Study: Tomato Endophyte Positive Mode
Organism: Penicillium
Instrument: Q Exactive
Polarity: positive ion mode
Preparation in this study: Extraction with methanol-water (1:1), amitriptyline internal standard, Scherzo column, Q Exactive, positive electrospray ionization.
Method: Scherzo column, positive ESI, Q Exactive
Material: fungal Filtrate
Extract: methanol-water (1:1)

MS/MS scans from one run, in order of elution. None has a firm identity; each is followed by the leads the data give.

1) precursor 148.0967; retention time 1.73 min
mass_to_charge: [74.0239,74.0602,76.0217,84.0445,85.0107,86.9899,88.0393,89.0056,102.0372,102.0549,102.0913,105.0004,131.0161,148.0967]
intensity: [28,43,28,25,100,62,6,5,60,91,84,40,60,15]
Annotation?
Ion formula C6H14NO3+; adduct and structure open. Much of the strong signal is not assigned to this ion.

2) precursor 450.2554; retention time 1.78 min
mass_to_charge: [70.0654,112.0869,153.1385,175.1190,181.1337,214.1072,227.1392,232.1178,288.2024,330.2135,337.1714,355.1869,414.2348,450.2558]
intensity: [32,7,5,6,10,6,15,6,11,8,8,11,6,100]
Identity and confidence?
C18H36N5O8+; most likely C18H35N5O8 as [M+H]+. No structure assigned. Class: Carboxylic acids and derivatives. A better scan would help confirm this. Estimated probability 0.82.
Peak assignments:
- 70.0654: C4H8N+
- 112.0869: C5H10N3+
- 153.1385: C9H17N2+
- 175.1190: C6H15N4O2+
- 181.1337: C10H17N2O+
- 214.1072: C10H16NO4+
- 227.1392: C11H19N2O3+
- 232.1178: C10H18NO5+
- 288.2024: C12H26N5O3+
- 330.2135: C14H28N5O4+
- 337.1714: C12H25N4O7+
- 355.1869: C17H27N2O6+ (CH9N3O2 lost)
- 414.2348: C18H32N5O6+ (2 H2O lost)
- 450.2558: C18H36N5O8+ (precursor)

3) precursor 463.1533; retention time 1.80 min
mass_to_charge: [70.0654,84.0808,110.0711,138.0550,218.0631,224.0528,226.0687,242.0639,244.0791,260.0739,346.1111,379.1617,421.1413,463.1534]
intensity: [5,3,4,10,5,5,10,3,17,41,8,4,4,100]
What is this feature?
[M+Na]+ of C16H28N2O12; best candidate, uncertain: CC(=O)NC(C(=O)O)C(O)C(OC1OC(CO)C(O)C(O)C1NC(C)=O)C(O)CO. Class: Organooxygen compounds. Estimated probability 0.67.
Possible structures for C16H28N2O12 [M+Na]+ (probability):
- CC(=O)NC(C(=O)O)C(O)C(OC1OC(CO)C(O)C(O)C1NC(C)=O)C(O)CO, p=0.67
- CC(=O)NC(C(=O)O)C(O)C(O)C(O)COC1OC(CO)C(O)C(O)C1NC(C)=O (in silico), p=0.03
- none of these, p=0.30
Peak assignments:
- 70.0654: C4H8N+
- 84.0808: C5H10N+
- 138.0550: C7H8NO2+
- 218.0631: C6H13NNaO6+
- 224.0528: C8H11NNaO5+
- 226.0687: C8H13NNaO5+
- 242.0639: C8H13NNaO6+
- 244.0791: C8H15NNaO6+
- 260.0739: C8H15NNaO7+
- 346.1111: C12H21NNaO9+
- 463.1534: C16H28N2NaO12+ (precursor)

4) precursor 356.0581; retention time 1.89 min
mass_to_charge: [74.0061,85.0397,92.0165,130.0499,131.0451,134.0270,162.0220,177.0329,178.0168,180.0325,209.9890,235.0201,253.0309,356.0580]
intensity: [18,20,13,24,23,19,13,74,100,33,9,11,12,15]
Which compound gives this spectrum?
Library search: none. Formula candidates: C10H18N3O7S2+ (score 0.69, explains 100%). Top candidate: [M+H]+ of C10H17N3O7S2. If C10H18N3O7S2+: fragment formulas: 253.0309 C7H13N2O4S2+, 235.0201 C7H11N2O3S2+, 209.9890 C5H8NO4S2+, 180.0325 C5H10NO4S+, 178.0168 C5H8NO4S+, 177.0329 C5H9N2O3S+, 162.0220 C5H8NO3S+, 134.0270 C4H8NO2S+, 131.0451 C4H7N2O3+, 130.0499 C5H8NO3+, 92.0165 C2H6NOS+, 85.0397 C3H5N2O+, 74.0061 C2H4NS+.

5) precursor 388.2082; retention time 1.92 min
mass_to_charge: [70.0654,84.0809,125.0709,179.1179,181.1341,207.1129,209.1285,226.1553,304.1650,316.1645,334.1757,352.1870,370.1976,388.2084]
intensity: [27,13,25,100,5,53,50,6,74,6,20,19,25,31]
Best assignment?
C17H30N3O7+; most likely C17H29N3O7 as [M+H]+. No structure assigned. Class: Carboxylic acids and derivatives. Estimated probability 0.87.
Possible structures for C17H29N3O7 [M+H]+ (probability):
- O=C(CNCCCCC1NC(=O)C2CCCN2C1=O)C(O)C(O)C(O)CO (in silico), p=0.20
- none of these, p=0.80
Peak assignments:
- 70.0654: C4H8N+
- 84.0809: C5H10N+
- 125.0709: C6H9N2O+
- 179.1179: C10H15N2O+
- 181.1341: C10H17N2O+
- 207.1129: C11H15N2O2+
- 209.1285: C11H17N2O2+
- 226.1553: C11H20N3O2+
- 304.1650: C16H22N3O3+ (CH8O4 lost)
- 316.1645: C17H22N3O3+ (H8O4 lost)
- 334.1757: C17H24N3O4+ (3 H2O lost)
- 352.1870: C17H26N3O5+ (2 H2O lost)
- 370.1976: C17H28N3O6+ (H2O lost)
- 388.2084: C17H30N3O7+ (precursor)

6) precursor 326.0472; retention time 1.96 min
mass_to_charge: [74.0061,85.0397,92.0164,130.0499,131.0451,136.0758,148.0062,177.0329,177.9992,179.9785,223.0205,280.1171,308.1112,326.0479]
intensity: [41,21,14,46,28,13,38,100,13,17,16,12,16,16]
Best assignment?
Best ion formula, uncertain: C9H16N3O6S2+. Estimated probability 0.74.
Possible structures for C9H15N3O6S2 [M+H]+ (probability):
- NC(CSSCC(NC=O)C(=O)O)C(=O)NCC(=O)O (in silico), p=0.11
- none of these, p=0.89
Peak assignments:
- 74.0061: C2H4NS+
- 85.0397: C3H5N2O+
- 92.0164: C2H6NOS+
- 130.0499: C5H8NO3+
- 131.0451: C4H7N2O3+
- 136.0758: C8H10NO+
- 148.0062: C4H6NO3S+
- 177.0329: C5H9N2O3S+
- 177.9992: C5H8NO2S2+
- 179.9785: C4H6NO3S2+
- 223.0205: C6H11N2O3S2+
- 326.0479: C9H16N3O6S2+ (precursor)

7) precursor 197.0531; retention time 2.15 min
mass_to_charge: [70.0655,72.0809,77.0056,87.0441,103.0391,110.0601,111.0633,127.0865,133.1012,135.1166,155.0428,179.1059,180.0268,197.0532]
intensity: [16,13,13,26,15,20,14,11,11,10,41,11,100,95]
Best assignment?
Best ion formula, uncertain: C6H10N2NaO4+. Class: Carboxylic acids and derivatives. Estimated probability 0.55.
Peak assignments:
- 70.0655: C4H8N+
- 72.0809: C4H10N+
- 87.0441: C4H7O2+
- 103.0391: C4H7O3+ (C2H3N2NaO lost)
- 110.0601: C6H8NO+ (H2NNaO3 lost)
- 155.0428: C4H8N2NaO3+ (C2H2O lost)
- 180.0268: C6H7NNaO4+ (NH3 lost)
- 197.0532: C6H10N2NaO4+ (precursor)

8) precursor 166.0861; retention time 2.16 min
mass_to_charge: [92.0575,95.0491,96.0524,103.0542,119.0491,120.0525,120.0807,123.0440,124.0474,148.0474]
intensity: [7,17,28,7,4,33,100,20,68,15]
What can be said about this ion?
C9H12NO2+; most likely C9H11NO2 as [M+H]+. No structure assigned.

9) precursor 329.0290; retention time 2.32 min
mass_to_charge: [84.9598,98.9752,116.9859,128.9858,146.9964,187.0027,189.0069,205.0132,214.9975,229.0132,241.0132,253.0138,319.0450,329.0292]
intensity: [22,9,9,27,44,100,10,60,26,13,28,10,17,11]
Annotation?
Likely calcium adduct ion: CaC10H13N2O8+. Estimated probability 0.76.

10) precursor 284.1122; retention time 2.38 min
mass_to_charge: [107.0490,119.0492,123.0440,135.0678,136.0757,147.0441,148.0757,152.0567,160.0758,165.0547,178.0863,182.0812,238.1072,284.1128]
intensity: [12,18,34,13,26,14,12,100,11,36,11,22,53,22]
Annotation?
C13H18NO6+; most likely C13H17NO6 as [M+H]+. No structure assigned. Class: Carboxylic acids and derivatives. Estimated probability 0.91.
Possible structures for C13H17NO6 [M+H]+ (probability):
- O=C(O)CC(O)CNC(Cc1ccc(O)cc1)C(=O)O (in silico), p=0.15
- O=C(CNC(Cc1ccc(O)cc1)C(=O)O)C(O)CO (in silico), p=0.03
- none of these, p=0.82
Peak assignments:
- 107.0490: C7H7O+
- 119.0492: C8H7O+
- 123.0440: C7H7O2+
- 135.0678: C8H9NO+•
- 136.0757: C8H10NO+
- 147.0441: C9H7O2+
- 148.0757: C9H10NO+
- 160.0758: C10H10NO+
- 165.0547: C9H9O3+
- 178.0863: C10H12NO2+
- 182.0812: C9H12NO3+
- 238.1072: C12H16NO4+ (CH2O2 lost)
- 284.1128: C13H18NO6+ (precursor)

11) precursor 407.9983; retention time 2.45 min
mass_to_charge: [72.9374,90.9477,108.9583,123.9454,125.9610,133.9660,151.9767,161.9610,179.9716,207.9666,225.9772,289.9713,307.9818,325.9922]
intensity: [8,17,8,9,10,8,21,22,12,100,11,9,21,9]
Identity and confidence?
Likely inorganic or metal-containing ion. Estimated probability 0.80.

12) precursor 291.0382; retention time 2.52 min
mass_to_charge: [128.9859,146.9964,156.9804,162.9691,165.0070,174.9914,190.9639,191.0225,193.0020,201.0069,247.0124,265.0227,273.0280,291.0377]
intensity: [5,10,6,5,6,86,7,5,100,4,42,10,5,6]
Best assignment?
Likely metal adduct ion. Estimated probability 0.68.

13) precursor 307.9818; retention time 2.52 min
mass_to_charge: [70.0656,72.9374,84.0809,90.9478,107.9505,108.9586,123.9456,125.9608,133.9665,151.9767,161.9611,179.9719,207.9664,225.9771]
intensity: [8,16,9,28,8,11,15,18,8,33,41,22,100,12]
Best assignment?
Likely inorganic or metal-containing ion. Estimated probability 0.80.

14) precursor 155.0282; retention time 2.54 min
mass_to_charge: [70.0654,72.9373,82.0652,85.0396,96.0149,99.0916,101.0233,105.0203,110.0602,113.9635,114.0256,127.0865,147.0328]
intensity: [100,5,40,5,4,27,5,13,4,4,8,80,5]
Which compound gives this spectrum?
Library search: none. Formula: undetermined. By mass alone: 85.0396 C3H5N2O+.

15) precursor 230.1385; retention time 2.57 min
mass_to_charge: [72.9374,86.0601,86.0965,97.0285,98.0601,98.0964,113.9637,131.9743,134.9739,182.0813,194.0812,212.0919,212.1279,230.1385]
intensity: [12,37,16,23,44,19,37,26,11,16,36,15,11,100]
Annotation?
Best ion formula, uncertain: C11H20NO4+. Estimated probability 0.68.
Peak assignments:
- 86.0601: C4H8NO+
- 86.0965: C5H12N+
- 97.0285: C5H5O2+
- 98.0601: C5H8NO+
- 98.0964: C6H12N+
- 182.0813: C9H12NO3+ (C2H8O lost)
- 212.1279: C11H18NO3+ (H2O lost)
- 230.1385: C11H20NO4+ (precursor)

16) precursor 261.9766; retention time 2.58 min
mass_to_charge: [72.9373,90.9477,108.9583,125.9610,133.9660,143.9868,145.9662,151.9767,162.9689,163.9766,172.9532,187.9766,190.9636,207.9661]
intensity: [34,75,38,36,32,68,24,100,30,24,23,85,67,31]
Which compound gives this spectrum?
Likely inorganic or metal-containing ion. Estimated probability 0.80.

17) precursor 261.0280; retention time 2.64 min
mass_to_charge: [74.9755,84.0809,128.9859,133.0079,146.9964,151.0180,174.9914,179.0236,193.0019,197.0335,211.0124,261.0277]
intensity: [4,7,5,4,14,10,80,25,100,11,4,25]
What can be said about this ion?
Likely metal adduct ion. Estimated probability 0.76.

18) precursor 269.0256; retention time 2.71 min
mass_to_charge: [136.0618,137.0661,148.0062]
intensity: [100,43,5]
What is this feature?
Ion formula C7H13N2O5S2+; adduct and structure open. A better scan would help confirm this.

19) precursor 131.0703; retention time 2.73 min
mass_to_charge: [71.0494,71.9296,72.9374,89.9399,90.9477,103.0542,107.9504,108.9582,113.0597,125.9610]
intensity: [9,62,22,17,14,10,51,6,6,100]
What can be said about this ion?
Likely inorganic or metal-containing ion. Estimated probability 0.80.

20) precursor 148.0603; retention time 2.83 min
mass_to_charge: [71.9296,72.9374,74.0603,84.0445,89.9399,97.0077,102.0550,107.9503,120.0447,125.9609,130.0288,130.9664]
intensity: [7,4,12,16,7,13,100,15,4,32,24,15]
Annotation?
C5H10NO4+; most likely C5H9NO4 as [M+H]+. No structure assigned. Class: Carboxylic acids and derivatives. A better scan would help confirm this. Estimated probability 0.83.
Possible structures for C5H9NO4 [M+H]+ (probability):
- glutamic acid, NC(CCC(=O)O)C(=O)O, p=0.08
- 4-Hydroxyglutamate semialdehyde, NC(CC(O)C=O)C(=O)O, p=0.06
- threo-beta-Methylaspartic acid, CC(C(=O)O)C(N)C(=O)O, p=0.05
- none of these, p=0.81
Peak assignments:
- 74.0603: C3H8NO+ (C2H2O3 lost)
- 84.0445: C4H6NO+ (CH2O2 + H2O lost)
- 102.0550: C4H8NO2+ (CH2O2 lost)

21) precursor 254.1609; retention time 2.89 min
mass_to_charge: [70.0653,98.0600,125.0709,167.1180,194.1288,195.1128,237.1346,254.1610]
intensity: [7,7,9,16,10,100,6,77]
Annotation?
Tentatively Verpacamide A, NC(N)=NCCCC1NC(=O)C2CCCN2C1=O or a related isomer (C11H19N5O2, [M+H]+). Class: Carboxylic acids and derivatives. Estimated probability 0.60.
Possible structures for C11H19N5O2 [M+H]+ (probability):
- Verpacamide A, NC(N)=NCCCC1NC(=O)C2CCCN2C1=O, p=0.60
- none of these, p=0.40
Peak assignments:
- 70.0653: C4H8N+
- 98.0600: C5H8NO+
- 125.0709: C6H9N2O+
- 167.1180: C9H15N2O+ (C2H5N3O lost)
- 194.1288: C10H16N3O+ (CH4N2O lost)
- 195.1128: C10H15N2O2+ (CH5N3 lost)
- 237.1346: C11H17N4O2+ (NH3 lost)
- 254.1610: C11H20N5O2+ (precursor)

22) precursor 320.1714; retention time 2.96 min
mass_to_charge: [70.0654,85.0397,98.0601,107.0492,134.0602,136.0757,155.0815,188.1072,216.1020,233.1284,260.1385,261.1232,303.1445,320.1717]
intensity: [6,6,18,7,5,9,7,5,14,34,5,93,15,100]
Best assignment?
Tentatively N=C(N)NCCCC1NC(=O)C(Cc2ccc(O)cc2)NC1=O or a related isomer (C15H21N5O3, [M+H]+). Estimated probability 0.50.
Possible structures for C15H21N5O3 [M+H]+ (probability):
- N=C(N)NCCCC1NC(=O)C(Cc2ccc(O)cc2)NC1=O, p=0.50
- none of these, p=0.50
Peak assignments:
- 70.0654: C4H8N+
- 85.0397: C3H5N2O+
- 98.0601: C5H8NO+
- 107.0492: C7H7O+
- 134.0602: C8H8NO+
- 136.0757: C8H10NO+
- 155.0815: C7H11N2O2+
- 188.1072: C12H14NO+
- 216.1020: C13H14NO2+
- 233.1284: C13H17N2O2+ (C2H5N3O lost)
- 260.1385: C14H18N3O2+ (CH4N2O lost)
- 261.1232: C14H17N2O3+ (CH5N3 lost)
- 303.1445: C15H19N4O3+ (NH3 lost)
- 320.1717: C15H22N5O3+ (precursor)

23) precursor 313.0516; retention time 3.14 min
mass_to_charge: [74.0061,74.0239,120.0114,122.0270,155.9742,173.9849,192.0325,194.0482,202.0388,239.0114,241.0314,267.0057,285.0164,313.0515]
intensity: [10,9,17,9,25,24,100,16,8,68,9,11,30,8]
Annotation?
C9H17N2O6S2+; most likely C9H16N2O6S2 as [M+H]+. No structure assigned. Class: Carboxylic acids and derivatives. Estimated probability 0.77.
Possible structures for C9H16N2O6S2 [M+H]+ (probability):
- CC(O)C(=O)NC(CSSCC(N)C(=O)O)C(=O)O (in silico), p=0.19
- none of these, p=0.81
Peak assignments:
- 74.0061: C2H4NS+
- 74.0239: C2H4NO2+
- 120.0114: C3H6NO2S+
- 122.0270: C3H8NO2S+
- 173.9849: C5H4NO4S+
- 192.0325: C6H10NO4S+
- 194.0482: C6H12NO4S+
- 202.0388: C4H12NO6S+
- 241.0314: C6H13N2O4S2+ (C3H4O2 lost)
- 313.0515: C9H17N2O6S2+ (precursor)

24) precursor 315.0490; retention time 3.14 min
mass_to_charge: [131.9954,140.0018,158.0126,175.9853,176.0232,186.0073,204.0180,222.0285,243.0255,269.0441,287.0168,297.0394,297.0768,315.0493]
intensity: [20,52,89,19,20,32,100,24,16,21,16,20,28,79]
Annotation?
Best ion formula, uncertain: C9H17N2O6S2+. The selected precursor is its M+2 isotope peak.

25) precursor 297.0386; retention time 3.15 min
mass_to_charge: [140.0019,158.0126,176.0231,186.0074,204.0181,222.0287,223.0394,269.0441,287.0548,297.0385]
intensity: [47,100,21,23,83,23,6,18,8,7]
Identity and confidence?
Likely calcium adduct ion: CaC10H13N2O6+. Estimated probability 0.70.

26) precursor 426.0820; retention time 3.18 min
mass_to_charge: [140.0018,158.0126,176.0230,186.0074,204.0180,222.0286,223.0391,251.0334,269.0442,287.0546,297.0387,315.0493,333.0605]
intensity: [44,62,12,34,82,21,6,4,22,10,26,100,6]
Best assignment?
Likely metal adduct ion. Estimated probability 0.50.

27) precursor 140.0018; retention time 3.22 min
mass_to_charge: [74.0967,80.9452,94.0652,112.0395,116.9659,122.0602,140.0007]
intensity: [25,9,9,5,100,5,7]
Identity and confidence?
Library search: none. Formula: undetermined.

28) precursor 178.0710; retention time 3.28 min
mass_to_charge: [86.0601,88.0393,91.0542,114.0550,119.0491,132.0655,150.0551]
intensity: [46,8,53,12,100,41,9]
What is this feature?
C6H12NO5+; most likely C6H11NO5 as [M+H]+. No structure assigned.

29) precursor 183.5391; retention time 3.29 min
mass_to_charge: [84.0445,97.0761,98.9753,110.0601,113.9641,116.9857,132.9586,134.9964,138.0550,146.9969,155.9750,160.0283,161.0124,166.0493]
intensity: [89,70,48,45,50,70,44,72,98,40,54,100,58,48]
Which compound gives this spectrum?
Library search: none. Formula: undetermined.
